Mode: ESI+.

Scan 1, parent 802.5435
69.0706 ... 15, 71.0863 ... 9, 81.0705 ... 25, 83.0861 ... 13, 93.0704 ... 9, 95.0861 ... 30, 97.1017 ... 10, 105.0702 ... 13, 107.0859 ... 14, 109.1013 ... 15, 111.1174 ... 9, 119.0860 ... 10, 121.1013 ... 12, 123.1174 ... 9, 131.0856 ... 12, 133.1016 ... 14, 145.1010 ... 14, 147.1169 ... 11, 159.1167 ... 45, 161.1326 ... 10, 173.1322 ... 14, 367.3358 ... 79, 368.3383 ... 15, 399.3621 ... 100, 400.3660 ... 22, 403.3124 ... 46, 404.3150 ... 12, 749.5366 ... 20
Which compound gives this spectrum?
Small ions: 147.1169 C11H15+, 133.1016 C10H13+, 131.0856 C10H11+, 123.1174 C9H15+, 121.1013 C9H13+, 119.0860 C9H11+, 111.1174 C8H15+, 109.1013 C8H13+, 107.0859 C8H11+, 105.0702 C8H9+, 97.1017 C7H13+, 95.0861 C7H11+, 93.0704 C7H9+, 83.0861 C6H11+, 81.0705 C6H9+, 71.0863 C5H11+, 69.0706 C5H9+. RT 12.7 min.

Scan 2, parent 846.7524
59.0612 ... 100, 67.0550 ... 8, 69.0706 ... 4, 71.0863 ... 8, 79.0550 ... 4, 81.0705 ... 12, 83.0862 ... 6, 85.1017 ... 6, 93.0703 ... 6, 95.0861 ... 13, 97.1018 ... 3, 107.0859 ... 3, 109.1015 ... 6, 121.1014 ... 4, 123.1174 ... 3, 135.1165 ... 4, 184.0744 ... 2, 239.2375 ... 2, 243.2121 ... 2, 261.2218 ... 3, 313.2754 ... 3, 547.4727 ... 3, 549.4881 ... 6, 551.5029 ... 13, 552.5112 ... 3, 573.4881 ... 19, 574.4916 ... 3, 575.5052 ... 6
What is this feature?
Ion formula C53H100NO6+; adduct and structure open. Some main peaks are unassigned, so the spectrum may be mixed. RT 12.9 min.

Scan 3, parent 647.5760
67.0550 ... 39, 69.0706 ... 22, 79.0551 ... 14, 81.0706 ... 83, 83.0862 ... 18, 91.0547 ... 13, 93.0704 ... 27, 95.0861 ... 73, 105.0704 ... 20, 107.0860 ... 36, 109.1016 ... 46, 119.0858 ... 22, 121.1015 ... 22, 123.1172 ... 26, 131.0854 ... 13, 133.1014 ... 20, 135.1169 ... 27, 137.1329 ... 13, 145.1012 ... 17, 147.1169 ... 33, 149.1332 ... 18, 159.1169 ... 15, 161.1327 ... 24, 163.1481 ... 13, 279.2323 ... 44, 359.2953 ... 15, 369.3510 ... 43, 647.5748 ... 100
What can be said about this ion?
Tentatively the lipid CE 18:3 (C45H74O2, [M+H]+). Estimated probability 0.58. RT 12.9 min.
Peaks:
- 67.0550 C5H7+
- 69.0706 C5H9+
- 79.0551 C6H7+
- 81.0706 C6H9+
- 83.0862 C6H11+
- 91.0547 C7H7+
- 93.0704 C7H9+
- 95.0861 C7H11+
- 105.0704 C8H9+
- 107.0860 C8H11+
- 109.1016 C8H13+
- 119.0858 C9H11+
- 121.1015 C9H13+
- 123.1172 C9H15+
- 131.0854 C10H11+
- 133.1014 C10H13+
- 135.1169 C10H15+
- 137.1329 C10H17+
- 145.1012 C11H13+
- 147.1169 C11H15+
- 149.1332 C11H17+
- 159.1169 C12H15+
- 161.1327 C12H17+
- 163.1481 C12H19+
- 279.2323 C18H31O2+
- 359.2953 C24H39O2+
- 369.3510 C27H45+
- 647.5748 C45H75O2+ precursor

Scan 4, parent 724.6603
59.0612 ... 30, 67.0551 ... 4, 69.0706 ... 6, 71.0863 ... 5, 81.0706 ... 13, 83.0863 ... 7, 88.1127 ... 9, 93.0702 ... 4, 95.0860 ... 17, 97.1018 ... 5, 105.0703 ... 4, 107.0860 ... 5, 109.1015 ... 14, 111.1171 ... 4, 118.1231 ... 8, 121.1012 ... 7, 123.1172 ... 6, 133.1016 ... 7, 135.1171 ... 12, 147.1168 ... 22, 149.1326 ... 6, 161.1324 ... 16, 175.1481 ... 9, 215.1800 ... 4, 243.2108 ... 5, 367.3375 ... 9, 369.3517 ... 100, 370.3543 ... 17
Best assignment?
Tentatively the lipid CE 21:2;O (C48H82O3, [M+NH4]+). Estimated probability 0.80. RT 12.9 min.
Peaks:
- 67.0551 C5H7+
- 69.0706 C5H9+
- 71.0863 C5H11+
- 81.0706 C6H9+
- 83.0863 C6H11+
- 93.0702 C7H9+
- 95.0860 C7H11+
- 97.1018 C7H13+
- 105.0703 C8H9+
- 107.0860 C8H11+
- 109.1015 C8H13+
- 121.1012 C9H13+
- 123.1172 C9H15+
- 133.1016 C10H13+
- 135.1171 C10H15+
- 147.1168 C11H15+
- 149.1326 C11H17+
- 161.1324 C12H17+
- 175.1481 C13H19+
- 215.1800 C16H23+
- 243.2108 C18H27+
- 367.3375 C27H43+
- 369.3517 C27H45+

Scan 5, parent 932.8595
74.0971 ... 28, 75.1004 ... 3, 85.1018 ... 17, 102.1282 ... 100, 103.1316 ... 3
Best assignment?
Ion formula probably C59H114NO6+. Estimated probability 0.80. RT 13.0 min.
Peaks:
- 85.1018 C6H13+

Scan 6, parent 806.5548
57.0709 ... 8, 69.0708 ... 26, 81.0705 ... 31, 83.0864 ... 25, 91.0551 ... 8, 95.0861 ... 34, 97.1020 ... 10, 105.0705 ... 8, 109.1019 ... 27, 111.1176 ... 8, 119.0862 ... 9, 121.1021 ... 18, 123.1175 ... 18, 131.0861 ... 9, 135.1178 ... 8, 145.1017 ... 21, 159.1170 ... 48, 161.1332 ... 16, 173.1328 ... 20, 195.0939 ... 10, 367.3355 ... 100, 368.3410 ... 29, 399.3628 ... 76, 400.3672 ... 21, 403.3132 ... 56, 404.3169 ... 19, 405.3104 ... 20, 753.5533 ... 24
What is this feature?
Small ions: 161.1332 C12H17+, 159.1170 C12H15+, 145.1017 C11H13+, 135.1178 C10H15+, 131.0861 C10H11+, 123.1175 C9H15+, 121.1021 C9H13+, 119.0862 C9H11+, 111.1176 C8H15+, 109.1019 C8H13+, 105.0705 C8H9+, 97.1020 C7H13+, 95.0861 C7H11+, 91.0551 C7H7+, 83.0864 C6H11+, 81.0705 C6H9+, 69.0708 C5H9+, 57.0709 C4H9+. RT 13.0 min.

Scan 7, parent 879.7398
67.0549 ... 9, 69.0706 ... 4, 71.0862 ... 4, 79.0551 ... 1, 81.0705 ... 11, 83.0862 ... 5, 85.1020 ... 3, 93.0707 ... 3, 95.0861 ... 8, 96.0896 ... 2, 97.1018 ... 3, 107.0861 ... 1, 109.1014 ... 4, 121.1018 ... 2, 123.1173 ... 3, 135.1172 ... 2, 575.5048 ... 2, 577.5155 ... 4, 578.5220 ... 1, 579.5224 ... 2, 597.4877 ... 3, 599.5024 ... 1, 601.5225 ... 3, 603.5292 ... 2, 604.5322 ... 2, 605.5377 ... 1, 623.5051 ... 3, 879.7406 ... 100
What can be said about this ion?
Likely formula C55H100O6 ([M+Na]+, ion C55H100NaO6+). Class: Glycerolipids. Estimated probability 0.90. RT 13.0 min.
Peaks:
- 67.0549 C5H7+
- 69.0706 C5H9+
- 71.0862 C5H11+
- 79.0551 C6H7+
- 81.0705 C6H9+
- 83.0862 C6H11+
- 85.1020 C6H13+
- 93.0707 C7H9+
- 95.0861 C7H11+
- 97.1018 C7H13+
- 107.0861 C8H11+
- 109.1014 C8H13+
- 121.1018 C9H13+
- 123.1173 C9H15+
- 135.1172 C10H15+
- 577.5155 C35H70NaO4+
- 623.5051 C39H68NaO4+
- 879.7406 C55H100NaO6+ precursor

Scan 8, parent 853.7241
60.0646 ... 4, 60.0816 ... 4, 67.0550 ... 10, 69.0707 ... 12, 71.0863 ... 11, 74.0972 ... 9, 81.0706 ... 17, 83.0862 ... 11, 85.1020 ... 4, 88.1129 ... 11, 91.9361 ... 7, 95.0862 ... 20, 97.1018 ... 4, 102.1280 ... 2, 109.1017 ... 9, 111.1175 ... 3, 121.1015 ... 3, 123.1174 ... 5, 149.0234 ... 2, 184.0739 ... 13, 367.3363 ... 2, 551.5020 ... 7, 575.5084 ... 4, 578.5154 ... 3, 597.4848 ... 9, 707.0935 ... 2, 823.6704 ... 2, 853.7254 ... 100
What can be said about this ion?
Small ions: 123.1174 C9H15+, 121.1015 C9H13+, 111.1175 C8H15+, 109.1017 C8H13+, 102.1280 C6H16N+, 97.1018 C7H13+, 95.0862 C7H11+, 88.1129 C5H14N+, 85.1020 C6H13+, 83.0862 C6H11+, 81.0706 C6H9+, 74.0972 C4H12N+, 71.0863 C5H11+, 69.0707 C5H9+, 67.0550 C5H7+, 60.0816 C3H10N+. RT 13.1 min.

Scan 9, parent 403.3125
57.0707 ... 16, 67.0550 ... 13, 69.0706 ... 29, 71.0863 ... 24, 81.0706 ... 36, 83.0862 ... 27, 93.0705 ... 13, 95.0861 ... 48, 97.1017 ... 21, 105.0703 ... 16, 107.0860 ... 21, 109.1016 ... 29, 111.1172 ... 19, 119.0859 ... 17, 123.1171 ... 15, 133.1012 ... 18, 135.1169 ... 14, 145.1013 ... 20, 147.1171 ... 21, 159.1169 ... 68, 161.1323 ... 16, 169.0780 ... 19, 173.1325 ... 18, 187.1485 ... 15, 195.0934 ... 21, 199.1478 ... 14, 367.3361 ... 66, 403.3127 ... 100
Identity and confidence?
Precursor loses HCl to 367.3361. Small ions: 147.1171 C11H15+, 145.1013 C11H13+, 135.1169 C10H15+, 133.1012 C10H13+, 123.1171 C9H15+, 119.0859 C9H11+, 111.1172 C8H15+, 109.1016 C8H13+, 107.0860 C8H11+, 105.0703 C8H9+, 97.1017 C7H13+, 95.0861 C7H11+, 93.0705 C7H9+, 83.0862 C6H11+, 81.0706 C6H9+, 71.0863 C5H11+, 69.0706 C5H9+, 67.0550 C5H7+, 57.0707 C4H9+. Ranked ion formulas (unconfirmed): C27H44Cl+ 0.09. RT 13.2 min.

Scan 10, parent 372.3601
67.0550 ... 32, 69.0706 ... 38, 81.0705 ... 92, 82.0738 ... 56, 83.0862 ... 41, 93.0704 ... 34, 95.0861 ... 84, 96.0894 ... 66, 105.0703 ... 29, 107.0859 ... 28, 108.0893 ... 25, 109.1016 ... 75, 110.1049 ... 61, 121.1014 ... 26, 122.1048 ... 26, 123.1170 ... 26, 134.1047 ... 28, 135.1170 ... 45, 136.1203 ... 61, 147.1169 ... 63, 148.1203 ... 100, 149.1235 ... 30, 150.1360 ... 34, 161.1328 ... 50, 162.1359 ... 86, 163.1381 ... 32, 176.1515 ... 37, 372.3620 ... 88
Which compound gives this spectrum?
Small ions: 161.1328 C12H17+, 147.1169 C11H15+, 135.1170 C10H15+, 123.1170 C9H15+, 121.1014 C9H13+, 109.1016 C8H13+, 107.0859 C8H11+, 105.0703 C8H9+, 95.0861 C7H11+, 93.0704 C7H9+, 83.0862 C6H11+, 81.0705 C6H9+, 69.0706 C5H9+, 67.0550 C5H7+. RT 13.2 min.

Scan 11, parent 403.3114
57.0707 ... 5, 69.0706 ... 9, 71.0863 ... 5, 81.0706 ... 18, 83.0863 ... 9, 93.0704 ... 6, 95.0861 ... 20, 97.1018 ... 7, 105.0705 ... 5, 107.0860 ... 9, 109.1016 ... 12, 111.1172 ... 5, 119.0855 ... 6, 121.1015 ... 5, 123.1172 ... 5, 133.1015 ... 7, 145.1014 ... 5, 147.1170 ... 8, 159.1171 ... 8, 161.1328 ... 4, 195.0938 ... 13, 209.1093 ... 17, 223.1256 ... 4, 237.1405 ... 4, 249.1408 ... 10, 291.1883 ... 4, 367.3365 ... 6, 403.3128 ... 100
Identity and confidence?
Precursor loses HCl to 367.3365. Small ions: 161.1328 C12H17+, 159.1171 C12H15+, 147.1170 C11H15+, 145.1014 C11H13+, 133.1015 C10H13+, 123.1172 C9H15+, 121.1015 C9H13+, 119.0855 C9H11+, 111.1172 C8H15+, 109.1016 C8H13+, 107.0860 C8H11+, 105.0705 C8H9+, 97.1018 C7H13+, 95.0861 C7H11+, 93.0704 C7H9+, 83.0863 C6H11+, 81.0706 C6H9+, 71.0863 C5H11+, 69.0706 C5H9+, 57.0707 C4H9+. Ranked ion formulas (unconfirmed): C28H39N2+ 0.22. RT 13.3 min.

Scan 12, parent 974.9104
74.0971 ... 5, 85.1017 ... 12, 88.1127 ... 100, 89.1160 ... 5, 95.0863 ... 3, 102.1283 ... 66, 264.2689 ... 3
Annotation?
Small ions: 102.1283 C6H16N+, 88.1127 C5H14N+, 85.1017 C6H13+, 74.0971 C4H12N+. RT 13.4 min.

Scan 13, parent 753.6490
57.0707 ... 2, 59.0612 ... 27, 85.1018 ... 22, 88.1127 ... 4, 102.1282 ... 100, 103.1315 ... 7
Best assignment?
Small ions: 102.1282 C6H16N+, 85.1018 C6H13+, 59.0612 C2H7N2+. Ranked ion formulas (unconfirmed): C48H85N2O4+ 0.11. RT 13.5 min.

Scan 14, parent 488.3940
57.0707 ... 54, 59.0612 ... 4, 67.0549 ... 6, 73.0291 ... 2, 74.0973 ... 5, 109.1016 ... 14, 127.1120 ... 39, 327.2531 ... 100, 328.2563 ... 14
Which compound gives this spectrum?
Ion formula probably C27H54NO6+. RT 13.5 min.
Peaks:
- 57.0707 C4H9+
- 67.0549 C5H7+
- 109.1016 C8H13+
- 127.1120 C8H15O+
- 327.2531 C19H35O4+

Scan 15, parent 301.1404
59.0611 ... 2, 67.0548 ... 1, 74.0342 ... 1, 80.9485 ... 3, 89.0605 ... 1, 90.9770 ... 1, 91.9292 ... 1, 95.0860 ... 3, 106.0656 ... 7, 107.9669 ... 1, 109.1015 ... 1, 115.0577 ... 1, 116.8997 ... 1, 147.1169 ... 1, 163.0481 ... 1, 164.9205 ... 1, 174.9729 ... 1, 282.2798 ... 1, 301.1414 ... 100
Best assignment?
Ion formula probably C16H22NaO4+. This scan alone may not settle the call. RT 13.6 min.

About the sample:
Organism or sample type: Homo sapiens
Sample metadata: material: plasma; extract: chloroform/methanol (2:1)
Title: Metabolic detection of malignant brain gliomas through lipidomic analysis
